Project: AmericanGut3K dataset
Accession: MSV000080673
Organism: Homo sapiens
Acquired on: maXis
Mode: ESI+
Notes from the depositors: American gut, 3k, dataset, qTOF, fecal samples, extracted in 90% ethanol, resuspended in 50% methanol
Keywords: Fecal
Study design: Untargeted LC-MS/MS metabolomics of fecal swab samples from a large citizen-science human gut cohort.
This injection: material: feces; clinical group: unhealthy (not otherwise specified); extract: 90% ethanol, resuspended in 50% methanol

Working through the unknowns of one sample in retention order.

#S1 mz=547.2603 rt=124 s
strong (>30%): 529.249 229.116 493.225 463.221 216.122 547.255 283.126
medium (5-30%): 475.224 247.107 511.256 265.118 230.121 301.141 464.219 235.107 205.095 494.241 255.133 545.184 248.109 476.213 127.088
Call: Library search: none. Candidate ion formulas, none certain: C32H39N2O4S+, score 0.21; C26H40N2NaO9+, score 0.20; C24H43N4O6S2+, score 0.09. Mass differences fit H2O to 529.249, 3 H2O to 493.225.

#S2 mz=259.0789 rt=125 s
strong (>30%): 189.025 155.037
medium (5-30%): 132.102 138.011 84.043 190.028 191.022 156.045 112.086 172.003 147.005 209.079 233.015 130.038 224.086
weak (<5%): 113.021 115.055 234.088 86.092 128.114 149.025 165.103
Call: C8H15N6S2+; most likely C8H14N6S2 as [M+H]+. No structure assigned. Likely class: Azoles. (p = 0.78).
Peaks:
189.025 C5H9N4S2+ (loss of C3H6N2)
155.037 C5H7N4S+ (loss of C3H8N2S)
147.005 C4H7N2S2+ (loss of C4H8N4)
138.011 C5H4N3S+ (loss of C3H11N3S)
130.038 C7H4N3+ (loss of CH11N3S2)
112.086 C5H10N3+ (loss of C3H5N3S2)
Ranked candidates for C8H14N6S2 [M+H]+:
N=C(N)CCSCc1csc(N=C(N)N)n1, p=48%
not listed, p=52%

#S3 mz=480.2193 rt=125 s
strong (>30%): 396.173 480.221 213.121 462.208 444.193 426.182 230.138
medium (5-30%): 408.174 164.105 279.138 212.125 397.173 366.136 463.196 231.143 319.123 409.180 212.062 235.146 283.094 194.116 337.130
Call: C19H34N3O11+; most likely C19H33N3O11 as [M+H]+. No structure assigned. A better scan would help confirm this. (p = 0.74).
Peaks:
480.221 precursor
462.208 C19H32N3O10+ (loss of H2O)
444.193 C19H30N3O9+ (loss of 2 H2O)
408.174 C19H26N3O7+ (loss of H8O4)
396.173 C18H26N3O7+ (loss of CH8O4)
366.136 C14H24NO10+ (loss of C5H10N2O)
319.123 C10H23O11+ (loss of C9H11N3)
235.146 C18H19+
230.138 C11H20NO4+
213.121 C10H17N2O3+
212.125 C11H18NO3+
194.116 C11H16NO2+
164.105 C10H14NO+

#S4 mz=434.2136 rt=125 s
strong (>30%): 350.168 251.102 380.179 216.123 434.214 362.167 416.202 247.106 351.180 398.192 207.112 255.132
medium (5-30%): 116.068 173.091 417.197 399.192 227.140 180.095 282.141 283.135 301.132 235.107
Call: C18H32N3O9+; most likely C18H31N3O9 as [M+H]+. No structure assigned. (p = 0.82).
Peaks:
416.202 C18H30N3O8+ (loss of H2O)
398.192 C18H28N3O7+ (loss of 2 H2O)
380.179 C18H26N3O6+ (loss of 3 H2O)
350.168 C17H24N3O5+ (loss of CH8O4)
282.141 C13H20N3O4+ (loss of C5H12O5)
255.132 C12H19N2O4+ (loss of C6H13NO5)
235.107 C12H15N2O3+ (loss of C6H17NO6)
216.123 C10H18NO4+
207.112 C11H15N2O2+
180.095 C5H14N3O4+
173.091 C7H13N2O3+
Ranked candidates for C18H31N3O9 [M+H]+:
CC(C)C(NCC(=O)C(O)C(O)C(O)CO)C(=O)NCC(=O)N1CCCC1C(=O)O (in silico), p=15%
not listed, p=85%

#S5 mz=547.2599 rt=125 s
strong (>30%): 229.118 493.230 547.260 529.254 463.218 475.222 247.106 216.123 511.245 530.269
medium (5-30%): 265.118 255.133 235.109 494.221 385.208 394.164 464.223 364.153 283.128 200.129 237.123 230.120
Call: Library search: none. Formula: undetermined. Mass differences fit 3 H2O to 493.230, C6H10O5 to 385.208.

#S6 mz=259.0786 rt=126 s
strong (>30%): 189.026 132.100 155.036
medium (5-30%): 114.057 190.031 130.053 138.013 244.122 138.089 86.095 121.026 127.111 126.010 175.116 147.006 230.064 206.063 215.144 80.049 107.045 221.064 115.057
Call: [M+H]+ of C8H14N6S2, probably N=C(N)CCSCc1csc(N=C(N)N)n1. Likely class: Azoles. (p = 0.70).
Peaks:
189.026 C5H9N4S2+ (loss of C3H6N2)
126.010 C4H4N3S+ (loss of C4H11N3S)
86.095 C5H12N+ (loss of C3H3N5S2)
80.049 C5H6N+ (loss of C3H9N5S2)
Ranked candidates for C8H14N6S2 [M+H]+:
N=C(N)CCSCc1csc(N=C(N)N)n1, p=70%
not listed, p=30%

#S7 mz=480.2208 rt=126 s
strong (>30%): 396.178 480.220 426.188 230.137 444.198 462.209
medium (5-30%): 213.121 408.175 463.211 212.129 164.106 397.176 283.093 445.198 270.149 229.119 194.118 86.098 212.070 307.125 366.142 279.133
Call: C19H34N3O11+; most likely C19H33N3O11 as [M+H]+. No structure assigned. (p = 0.77).
Peaks:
480.220 precursor
462.209 C19H32N3O10+ (loss of H2O)
444.198 C19H30N3O9+ (loss of 2 H2O)
426.188 C19H28N3O8+ (loss of 3 H2O)
408.175 C19H26N3O7+ (loss of H8O4)
397.176 C15H29N2O10+ (loss of C4H5NO)
270.149 C17H20NO2+
230.137 C11H20NO4+
213.121 C10H17N2O3+
212.070 C13H10NO2+
164.106 C10H14NO+
Ranked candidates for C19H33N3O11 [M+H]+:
CC(C)CC(NCC(=O)C(O)C(O)C(O)CO)C(=O)NC(CC(=O)O)C(=O)NC(C)C(=O)O (in silico), p=12%
not listed, p=88%

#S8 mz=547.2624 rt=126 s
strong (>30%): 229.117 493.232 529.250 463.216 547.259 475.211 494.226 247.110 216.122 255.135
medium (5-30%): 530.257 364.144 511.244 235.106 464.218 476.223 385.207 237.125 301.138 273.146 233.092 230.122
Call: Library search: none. Candidate ion formulas, none certain: C28H39N2O9+, score 0.25. Mass differences fit H2O to 529.250, 3 H2O to 493.232, C6H10O5 to 385.207.

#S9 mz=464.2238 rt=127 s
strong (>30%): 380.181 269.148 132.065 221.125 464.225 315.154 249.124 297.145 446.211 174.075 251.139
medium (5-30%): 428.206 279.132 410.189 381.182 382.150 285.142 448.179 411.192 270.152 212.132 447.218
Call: C19H34N3O10+; most likely C19H33N3O10 as [M+H]+. No structure assigned. (p = 0.75).
Peaks:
464.225 precursor
446.211 C19H32N3O9+ (loss of H2O)
411.192 C16H31N2O10+ (loss of C3H3N)
410.189 C19H28N3O7+ (loss of 3 H2O)
382.150 C18H24NO8+ (loss of CH10N2O2)
380.181 C18H26N3O6+ (loss of CH8O4)
315.154 C14H23N2O6+ (loss of C5H11NO4)
297.145 C14H21N2O5+ (loss of C5H13NO5)
285.142 C13H21N2O5+ (loss of C6H13NO5)
269.148 C13H21N2O4+ (loss of C6H13NO6)
251.139 C13H19N2O3+
174.075 C7H12NO4+
132.065 C5H10NO3+
Ranked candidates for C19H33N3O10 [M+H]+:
CCC(C)C(NC(=O)CNCC(=O)C(O)C(O)C(O)CO)C(=O)N1CC(O)CC1C(=O)O (in silico), p=5%
CC(C)CC(NC(=O)CNCC(=O)C(O)C(O)C(O)CO)C(=O)N1CC(O)CC1C(=O)O (in silico), p=5%
not listed, p=90%

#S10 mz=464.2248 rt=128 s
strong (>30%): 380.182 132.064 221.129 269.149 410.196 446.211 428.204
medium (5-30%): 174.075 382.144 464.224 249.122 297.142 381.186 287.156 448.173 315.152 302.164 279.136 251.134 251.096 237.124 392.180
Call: C19H34N3O10+; most likely C19H33N3O10 as [M+H]+. No structure assigned. (p = 0.75).
Peaks:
464.224 precursor
446.211 C19H32N3O9+ (loss of H2O)
428.204 C19H30N3O8+ (loss of 2 H2O)
410.196 C17H32NO10+ (loss of C2H2N2)
392.180 C19H26N3O6+ (loss of H8O4)
380.182 C18H26N3O6+ (loss of CH8O4)
315.152 C14H23N2O6+ (loss of C5H11NO4)
297.142 C14H21N2O5+ (loss of C5H13NO5)
287.156 C13H23N2O5+ (loss of C6H11NO5)
269.149 C13H21N2O4+ (loss of C6H13NO6)
249.122 C13H17N2O3+
237.124 C12H17N2O3+
221.129 C12H17N2O2+
174.075 C7H12NO4+
132.064 C5H10NO3+
Ranked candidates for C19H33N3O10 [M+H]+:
CCC(C)C(NC(=O)CNCC(=O)C(O)C(O)C(O)CO)C(=O)N1CC(O)CC1C(=O)O (in silico), p=5%
CC(C)CC(NC(=O)CNCC(=O)C(O)C(O)C(O)CO)C(=O)N1CC(O)CC1C(=O)O (in silico), p=5%
not listed, p=90%

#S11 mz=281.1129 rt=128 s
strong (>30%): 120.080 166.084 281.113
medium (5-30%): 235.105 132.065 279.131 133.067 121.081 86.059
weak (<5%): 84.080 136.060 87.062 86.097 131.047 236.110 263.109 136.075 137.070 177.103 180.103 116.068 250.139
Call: [M+H]+ of C13H16N2O5; a weak lead is Asp-Phe, NC(CC(=O)O)C(=O)NC(Cc1ccccc1)C(=O)O or something close to it. (p = 0.56).
Peaks:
281.113 precursor
235.105 C12H15N2O3+ (loss of CH2O2)
166.084 C9H12NO2+ (loss of C4H5NO3)
132.065 C5H10NO3+ (loss of C8H7NO2)
120.080 C8H10N+ (loss of C5H7NO5)
86.059 C4H8NO+ (loss of C9H9NO4)
Ranked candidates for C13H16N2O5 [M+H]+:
H-phe-asp-oh, NC(Cc1ccccc1)C(=O)NC(CC(=O)O)C(=O)O, p=9%
Asp-Phe, NC(CC(=O)O)C(=O)NC(Cc1ccccc1)C(=O)O, p=7%
beta-aspartyl-phenylalanine, NC(CC(=O)NC(Cc1ccccc1)C(=O)O)C(=O)O, p=6%
not listed, p=78%

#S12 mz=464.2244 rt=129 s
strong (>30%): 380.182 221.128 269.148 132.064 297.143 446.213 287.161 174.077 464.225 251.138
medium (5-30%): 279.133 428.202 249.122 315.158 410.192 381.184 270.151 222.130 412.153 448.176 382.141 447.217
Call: C19H34N3O10+; most likely C19H33N3O10 as [M+H]+. No structure assigned. (p = 0.75).
Peaks:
464.225 precursor
446.213 C19H32N3O9+ (loss of H2O)
428.202 C19H30N3O8+ (loss of 2 H2O)
410.192 C19H28N3O7+ (loss of 3 H2O)
382.141 C13H24N3O10+ (loss of C6H10)
380.182 C18H26N3O6+ (loss of CH8O4)
297.143 C14H21N2O5+ (loss of C5H13NO5)
269.148 C13H21N2O4+ (loss of C6H13NO6)
251.138 C13H19N2O3+
249.122 C13H17N2O3+
221.128 C12H17N2O2+
174.077 C7H12NO4+
132.064 C5H10NO3+
Ranked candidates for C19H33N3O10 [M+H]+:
CCC(C)C(NC(=O)CNCC(=O)C(O)C(O)C(O)CO)C(=O)N1CC(O)CC1C(=O)O (in silico), p=5%
CC(C)CC(NC(=O)CNCC(=O)C(O)C(O)C(O)CO)C(=O)N1CC(O)CC1C(=O)O (in silico), p=5%
not listed, p=90%

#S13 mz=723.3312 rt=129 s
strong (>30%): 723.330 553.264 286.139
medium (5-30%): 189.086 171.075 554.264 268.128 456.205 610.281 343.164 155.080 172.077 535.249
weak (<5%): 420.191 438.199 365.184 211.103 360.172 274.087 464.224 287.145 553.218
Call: Ion formula probably C31H47N8O12+. (p = 0.61).
Peaks:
723.330 precursor
171.075 C7H11N2O3+
155.080 C7H11N2O2+
Ranked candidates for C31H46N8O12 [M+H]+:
O=C(O)CNC(=O)C1CC(O)CN1C(=O)C1CCCN1C(=O)CNC(=O)C1CC(O)CN1C(=O)C1CCCN1C(=O)CNC(=O)C1CC(O)CN1 (in silico), p=11%
not listed, p=89%

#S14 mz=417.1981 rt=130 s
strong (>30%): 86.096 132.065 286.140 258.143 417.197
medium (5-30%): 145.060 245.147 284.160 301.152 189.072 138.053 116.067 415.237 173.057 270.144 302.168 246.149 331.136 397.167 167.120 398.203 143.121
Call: Ion formula probably C17H29N4O8+. (p = 0.58).
Peaks:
417.197 precursor
302.168 C13H24N3O5+ (loss of C4H5NO3)
284.160 C13H22N3O4+ (loss of C4H7NO4)
270.144 C12H20N3O4+ (loss of C5H9NO4)
258.143 C11H20N3O4+ (loss of C6H9NO4)
246.149 C15H20NO2+ (loss of C2H9N3O6)
245.147 C11H21N2O4+ (loss of C6H8N2O4)
145.060 C5H9N2O3+
138.053 C7H8NO2+
132.065 C5H10NO3+
86.096 C5H12N+
Ranked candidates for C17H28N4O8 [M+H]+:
CCC(C)C(NC(=O)C(CC(=O)O)NC(=O)CN)C(=O)N1CC(O)CC1C(=O)O (in silico), p=20%
not listed, p=80%

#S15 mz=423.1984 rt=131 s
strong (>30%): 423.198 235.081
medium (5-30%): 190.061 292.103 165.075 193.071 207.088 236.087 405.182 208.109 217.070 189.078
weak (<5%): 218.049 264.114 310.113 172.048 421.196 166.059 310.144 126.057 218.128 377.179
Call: Ion formula probably C18H27N6O6+. (p = 0.68).
Peaks:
423.198 precursor
405.182 C18H25N6O5+ (loss of H2O)
310.113 C12H16N5O5+ (loss of C6H11NO)
292.103 C12H14N5O4+ (loss of C6H13NO2)
264.114 C16H14N3O+ (loss of C2H13N3O5)
235.081 C10H11N4O3+ (loss of C8H16N2O3)
218.128 C12H16N3O+
208.109 C15H14N+
190.061 C9H8N3O2+
165.075 C6H13O5+

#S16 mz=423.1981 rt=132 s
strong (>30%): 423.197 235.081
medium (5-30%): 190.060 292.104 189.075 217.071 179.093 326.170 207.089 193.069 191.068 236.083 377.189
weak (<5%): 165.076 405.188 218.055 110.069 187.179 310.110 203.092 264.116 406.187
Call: Ion formula probably C18H27N6O6+. (p = 0.68).
Peaks:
405.188 C18H25N6O5+ (loss of H2O)
377.189 C17H25N6O4+ (loss of CH2O2)
326.170 C15H24N3O5+ (loss of C3H3N3O)
292.104 C12H14N5O4+ (loss of C6H13NO2)
235.081 C10H11N4O3+ (loss of C8H16N2O3)
218.055 C10H8N3O3+
207.089 C14H11N2+
190.060 C9H8N3O2+
187.179 C10H23N2O+
110.069 C5H8N3+

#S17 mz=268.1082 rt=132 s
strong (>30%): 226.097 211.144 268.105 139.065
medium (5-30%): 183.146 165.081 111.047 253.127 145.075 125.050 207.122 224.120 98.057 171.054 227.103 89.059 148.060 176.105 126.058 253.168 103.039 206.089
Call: Tentatively CC(=O)NCC1CN(c2ccc(N)c(F)c2)C(=O)O1 (C12H14FN3O3, [M+H]+). (p = 0.68).
Peaks:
268.105 precursor
226.097 C10H13FN3O2+ (loss of C2H2O)
176.105 C11H14NO+ (loss of CHFN2O2)
165.081 C9H10FN2+ (loss of C3H5NO3)
139.065 C7H8FN2+ (loss of C5H7NO3)
125.050 C6H6FN2+ (loss of C6H9NO3)
103.039 C4H7O3+ (loss of C8H8FN3)
Ranked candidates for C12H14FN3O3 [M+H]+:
CC(=O)NCC1CN(c2ccc(N)c(F)c2)C(=O)O1, p=68%
not listed, p=32%

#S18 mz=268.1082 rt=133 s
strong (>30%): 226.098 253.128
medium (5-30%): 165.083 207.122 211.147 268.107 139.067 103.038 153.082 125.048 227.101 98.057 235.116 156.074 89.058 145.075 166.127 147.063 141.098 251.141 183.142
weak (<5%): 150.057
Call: Tentatively CC(=O)NCC1CN(c2ccc(N)c(F)c2)C(=O)O1 (C12H14FN3O3, [M+H]+). A better scan would help confirm this. (p = 0.62).
Peaks:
268.107 precursor
226.098 C10H13FN3O2+ (loss of C2H2O)
165.083 C9H10FN2+ (loss of C3H5NO3)
153.082 C8H10FN2+ (loss of C4H5NO3)
150.057 C5H9FNO3+ (loss of C7H6N2)
139.067 C7H8FN2+ (loss of C5H7NO3)
103.038 C4H7O3+ (loss of C8H8FN3)
Ranked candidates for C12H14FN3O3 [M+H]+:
CC(=O)NCC1CN(c2ccc(N)c(F)c2)C(=O)O1, p=62%
not listed, p=38%

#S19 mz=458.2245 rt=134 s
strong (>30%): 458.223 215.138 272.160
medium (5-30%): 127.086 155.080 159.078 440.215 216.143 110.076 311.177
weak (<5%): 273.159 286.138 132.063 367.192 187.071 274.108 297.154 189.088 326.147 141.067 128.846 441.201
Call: Ion formula probably C19H32N5O8+. A better scan would help confirm this. (p = 0.80).
Peaks:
458.223 precursor
440.215 C19H30N5O7+ (loss of H2O)
311.177 C12H27N2O7+ (loss of C7H5N3O)
286.138 C12H20N3O5+ (loss of C7H12N2O3)
273.159 C16H21N2O2+ (loss of C3H11N3O6)
272.160 C12H22N3O4+ (loss of C7H10N2O4)
215.138 C10H19N2O3+
187.071 C7H11N2O4+
155.080 C7H11N2O2+
127.086 C6H11N2O+

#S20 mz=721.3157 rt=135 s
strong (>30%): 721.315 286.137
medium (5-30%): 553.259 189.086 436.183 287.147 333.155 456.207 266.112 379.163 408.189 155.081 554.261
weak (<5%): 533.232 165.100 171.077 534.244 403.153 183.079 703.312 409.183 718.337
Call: C31H45N8O12+; most likely C31H44N8O12 as [M+H]+. No structure assigned. (p = 0.75).
Peaks:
721.315 precursor
183.079 C13H11O+
155.081 C7H11N2O2+
Ranked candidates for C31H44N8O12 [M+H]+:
O=C(O)CNC(=O)C1CC(O)CN1C(=O)C1CCCN1C(=O)CNC(=O)C1CC(O)CN1C(=O)C1CCCN1C(=O)CNC(=O)C1CCC(=O)N1 (in silico), p=10%
not listed, p=90%

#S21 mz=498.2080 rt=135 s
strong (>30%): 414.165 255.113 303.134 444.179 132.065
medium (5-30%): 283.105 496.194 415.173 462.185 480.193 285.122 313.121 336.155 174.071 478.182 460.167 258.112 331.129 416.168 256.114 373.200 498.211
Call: Ion formula probably C22H32N3O10+. (p = 0.52).
Peaks:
498.211 precursor
480.193 C22H30N3O9+ (loss of H2O)
462.185 C22H28N3O8+ (loss of 2 H2O)
414.165 C21H24N3O6+ (loss of CH8O4)
336.155 C16H22N3O5+ (loss of C6H10O5)
313.121 C10H21N2O9+ (loss of C12H11NO)
285.122 C16H17N2O3+
258.112 C15H16NO3+
255.113 C15H15N2O2+
132.065 C5H10NO3+

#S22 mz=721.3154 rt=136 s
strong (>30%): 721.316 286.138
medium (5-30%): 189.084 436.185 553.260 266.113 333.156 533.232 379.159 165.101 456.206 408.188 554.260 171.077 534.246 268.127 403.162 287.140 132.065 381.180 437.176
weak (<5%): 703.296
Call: C31H45N8O12+; most likely C31H44N8O12 as [M+H]+. No structure assigned. (p = 0.76).
Peaks:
721.316 precursor
703.296 C31H43N8O11+ (loss of H2O)
165.101 C9H13N2O+
132.065 C5H10NO3+
Ranked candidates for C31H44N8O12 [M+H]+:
O=C(O)CNC(=O)C1CC(O)CN1C(=O)C1CCCN1C(=O)CNC(=O)C1CC(O)CN1C(=O)C1CCCN1C(=O)CNC(=O)C1CCC(=O)N1 (in silico), p=10%
not listed, p=90%
